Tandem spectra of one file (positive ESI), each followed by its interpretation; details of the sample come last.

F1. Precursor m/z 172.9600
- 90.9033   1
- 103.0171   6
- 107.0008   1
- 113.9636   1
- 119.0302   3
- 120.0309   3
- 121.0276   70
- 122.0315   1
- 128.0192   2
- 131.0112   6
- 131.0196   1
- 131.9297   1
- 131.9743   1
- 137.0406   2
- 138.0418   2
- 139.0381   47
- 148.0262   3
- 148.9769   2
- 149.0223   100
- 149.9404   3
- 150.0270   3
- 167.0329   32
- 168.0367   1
Reads as inorganic or metal-containing ion. This scan alone may not settle the call. Eluted at 0.2 min.

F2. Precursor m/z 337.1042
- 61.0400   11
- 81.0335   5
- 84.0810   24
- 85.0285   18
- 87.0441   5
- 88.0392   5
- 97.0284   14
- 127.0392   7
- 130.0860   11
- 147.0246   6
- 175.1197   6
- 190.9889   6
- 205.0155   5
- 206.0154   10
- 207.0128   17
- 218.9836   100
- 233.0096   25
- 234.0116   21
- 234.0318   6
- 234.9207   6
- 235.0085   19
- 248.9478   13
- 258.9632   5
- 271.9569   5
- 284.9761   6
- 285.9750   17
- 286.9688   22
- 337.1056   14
Low-mass fragments fit 127.0392 C6H7O3+, 97.0284 C5H5O2+, 88.0392 C3H6NO2+, 85.0285 C4H5O2+, 84.0810 C5H10N+, 81.0335 C5H5O+. Possible markers: 84.0810 (lysine or pipecolate immonium). Eluted at 0.2 min.

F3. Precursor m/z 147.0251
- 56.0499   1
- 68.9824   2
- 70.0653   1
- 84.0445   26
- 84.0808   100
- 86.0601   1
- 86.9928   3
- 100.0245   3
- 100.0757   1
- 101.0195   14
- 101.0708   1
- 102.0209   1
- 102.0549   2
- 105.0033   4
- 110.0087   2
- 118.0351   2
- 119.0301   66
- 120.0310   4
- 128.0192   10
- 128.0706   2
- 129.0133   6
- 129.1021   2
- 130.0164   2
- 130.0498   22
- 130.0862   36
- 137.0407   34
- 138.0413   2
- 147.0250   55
Precursor loses CO to 119.0301, CH2O2 to 101.0195. Eluted at 0.2 min.

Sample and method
Source: Homo sapiens
MS platform: Q Exactive
Preparation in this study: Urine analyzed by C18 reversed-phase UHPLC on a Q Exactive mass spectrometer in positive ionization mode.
Sample metadata: method: C18 RP-UHPLC positive mode, Q Exactive; material: urine; clinical group: type 1 diabetes
Study: SEED Grants - - Urine
